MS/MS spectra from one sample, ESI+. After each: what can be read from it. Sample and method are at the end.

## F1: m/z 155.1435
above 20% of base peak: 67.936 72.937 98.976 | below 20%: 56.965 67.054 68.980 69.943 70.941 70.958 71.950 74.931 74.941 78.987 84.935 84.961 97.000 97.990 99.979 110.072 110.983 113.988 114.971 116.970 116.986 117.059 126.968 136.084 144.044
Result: Best ion formula, uncertain: C10H19O+. Much of the strong signal is not assigned to this ion. Eluted at 7.5 min.

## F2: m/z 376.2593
above 20% of base peak: 209.129 [C11H17N2O2+] 292.201 [C16H26N3O2+ (*Nc1cc(NC(=O)C(C)(C)C)cc(NC(=O)C(C)(C)C)c1)] 293.187 [C16H25N2O3+ (loss of C5H9N)] 302.186 [C17H24N3O2+ (loss of C4H10O)] 376.259 [precursor] | below 20%: 57.071 125.072 [C6H9N2O+] 126.055 [C6H8NO2+] 191.116 208.142 210.113 [C11H16NO3+] 210.131 218.129 [C12H16N3O+] 219.114 [C12H15N2O2+] 275.177 [C16H23N2O2+ (*c1cc(NC(=O)C(C)(C)C)cc(NC(=O)C(C)(C)C)c1)] 276.179 294.188 303.189 304.196 358.249 [C21H32N3O2+ (loss of H2O)]
Result: [M+H]+ of C21H33N3O3, probably CC(C)(C)C(=O)Nc1cc(NC(=O)C(C)(C)C)cc(NC(=O)C(C)(C)C)c1. Confidence 0.70. Eluted at 7.4 min.
Ranked candidates for C21H33N3O3 [M+H]+: CC(C)(C)C(=O)Nc1cc(NC(=O)C(C)(C)C)cc(NC(=O)C(C)(C)C)c1 0.70; none of these 0.30

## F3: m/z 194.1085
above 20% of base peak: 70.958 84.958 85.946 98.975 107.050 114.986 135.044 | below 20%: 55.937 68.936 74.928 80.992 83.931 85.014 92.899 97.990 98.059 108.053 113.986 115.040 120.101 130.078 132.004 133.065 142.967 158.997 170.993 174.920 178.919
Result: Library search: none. No confident formula. Eluted at 7.1 min.

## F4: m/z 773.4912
above 20% of base peak: 398.241 399.246 | below 20%: 70.065 [C4H8N+] 87.045 [C4H7O2+] 89.064 135.002 138.101 155.099 184.075 [C10H11NNaO+] 191.120 208.116 267.192 273.140 316.054 336.254 348.942 377.256 377.964 377.998 398.294 400.242 434.207 485.961 517.476 540.233 556.935 571.378 640.737
Result: [2M+Na]+ of C21H33N3O3; best candidate, uncertain: CC(C)(C)C(=O)Nc1cc(NC(=O)C(C)(C)C)cc(NC(=O)C(C)(C)C)c1. This ion alone may not settle the call. Confidence 0.58. Eluted at 7.4 min.

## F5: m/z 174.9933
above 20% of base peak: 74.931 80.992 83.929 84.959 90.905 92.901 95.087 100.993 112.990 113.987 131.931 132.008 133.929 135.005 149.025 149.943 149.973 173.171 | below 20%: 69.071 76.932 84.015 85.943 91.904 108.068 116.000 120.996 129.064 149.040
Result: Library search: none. No confident formula. Losses from the precursor: C2H2O3 to 100.993, C3H9NO2 to 83.929. Eluted at 7.3 min.

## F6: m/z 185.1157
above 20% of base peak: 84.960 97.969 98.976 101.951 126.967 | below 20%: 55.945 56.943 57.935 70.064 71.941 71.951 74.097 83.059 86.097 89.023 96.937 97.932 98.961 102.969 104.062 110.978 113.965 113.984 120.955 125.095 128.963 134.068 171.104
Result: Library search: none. No confident formula. Losses from the precursor: C2H4O2 to 125.095. Fragments with one fitting formula: 89.023 C3H5O3+, 74.097 C4H12N+. Eluted at 7.3 min.

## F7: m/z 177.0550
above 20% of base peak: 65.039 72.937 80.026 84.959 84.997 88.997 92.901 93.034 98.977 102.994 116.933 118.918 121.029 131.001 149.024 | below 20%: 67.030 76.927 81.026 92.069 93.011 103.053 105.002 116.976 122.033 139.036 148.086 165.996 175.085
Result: C10H9O3+; most likely C10H8O3 as [M+H]+. No structure assigned. Much of the strong signal is not assigned to this ion. Eluted at 7.2 min.

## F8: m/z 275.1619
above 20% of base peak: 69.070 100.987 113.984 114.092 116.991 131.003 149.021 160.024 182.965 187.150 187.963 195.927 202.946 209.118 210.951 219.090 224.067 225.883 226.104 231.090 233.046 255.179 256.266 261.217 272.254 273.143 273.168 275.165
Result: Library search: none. No confident formula. Fragments with one fitting formula: 69.070 C5H9+. Eluted at 7.6 min.

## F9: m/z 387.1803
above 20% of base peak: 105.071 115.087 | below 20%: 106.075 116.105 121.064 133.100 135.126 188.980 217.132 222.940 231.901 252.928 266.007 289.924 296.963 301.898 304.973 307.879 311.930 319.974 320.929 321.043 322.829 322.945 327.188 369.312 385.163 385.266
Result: C22H27O6+; most likely C22H26O6 as [M+H]+. No structure assigned. Eluted at 7.0 min.

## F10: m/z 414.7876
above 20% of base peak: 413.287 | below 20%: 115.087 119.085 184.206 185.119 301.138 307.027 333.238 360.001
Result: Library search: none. No confident formula. Fragments with one fitting formula: 119.085 C9H11+, 115.087 C5H11N2O+. Eluted at 7.6 min.

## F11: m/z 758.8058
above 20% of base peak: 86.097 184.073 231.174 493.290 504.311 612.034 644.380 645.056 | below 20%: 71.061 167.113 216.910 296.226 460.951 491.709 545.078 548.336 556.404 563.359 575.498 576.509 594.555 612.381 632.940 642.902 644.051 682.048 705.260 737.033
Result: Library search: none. No confident formula. Fragments with one fitting formula: 86.097 C5H12N+, 71.061 C3H7N2+. Eluted at 7.7 min.

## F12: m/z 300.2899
above 20% of base peak: 58.065 [C3H8N+] 104.071 [C4H10NO2+] 300.289 [precursor] | below 20%: 71.084 83.086 85.102 [C6H13+] 88.076 [C4H10NO+] 95.089 102.056 [C4H8NO2+] 105.073 107.088 109.101 120.003 125.095 137.029 152.997 170.904 202.876
Result: C18H38NO2+; most likely C18H37NO2 as [M+H]+. No structure assigned. Confidence 0.82. Eluted at 7.7 min.

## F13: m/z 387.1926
above 20% of base peak: 175.015 331.130 [C17H19N2O5+ (loss of C4H8)] | below 20%: 71.050 [C4H7O+] 83.050 [C5H7O+] 91.055 101.061 [C5H9O2+] 176.019 227.047 [C12H7N2O3+] 231.077 [C12H11N2O3+] 234.181 275.069 332.136
Result: Best ion formula, uncertain: C21H27N2O5+. Confidence 0.75. Eluted at 7.5 min.

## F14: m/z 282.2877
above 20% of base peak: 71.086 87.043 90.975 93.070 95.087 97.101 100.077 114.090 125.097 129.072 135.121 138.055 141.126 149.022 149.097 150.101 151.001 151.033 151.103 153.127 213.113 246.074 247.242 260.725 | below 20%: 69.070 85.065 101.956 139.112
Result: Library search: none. No confident formula. Fragments with one fitting formula: 71.086 C5H11+, 69.070 C5H9+. Eluted at 7.5 min.

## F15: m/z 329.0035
above 20% of base peak: 98.984 [C2H4KO2+] 174.993 [C3H8KN2O2S+] | below 20%: 116.994 121.108 139.111 156.866 157.094 176.990 [C6H6KN2S+] 194.919 [C2H4KO4S2+] 194.934 [C6H4KOS2+] 196.918 198.147 201.006 [C8H6KN2O2+] 210.963 214.949 223.082 250.929 252.100 259.977 262.106 265.966 277.215 279.247 286.974 295.225 305.148 327.077 327.192
Result: [M+K]+ of C10H14N2O4S2; best candidate, uncertain: sultiame, NS(=O)(=O)c1ccc(N2CCCCS2(=O)=O)cc1. Confidence 0.58. Eluted at 7.4 min.
Ranked candidates for C10H14N2O4S2 [M+K]+: sultiame, NS(=O)(=O)c1ccc(N2CCCCS2(=O)=O)cc1 0.58; none of these 0.42

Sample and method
Organism or sample type: Penicillium camemberti
Acquired on: impact
Strain: SAM3
Medium: cheese curd agar
Treatment: monoculture (no partner)
Project: Fungi IKproject pooledbiologicalreplicates MS2
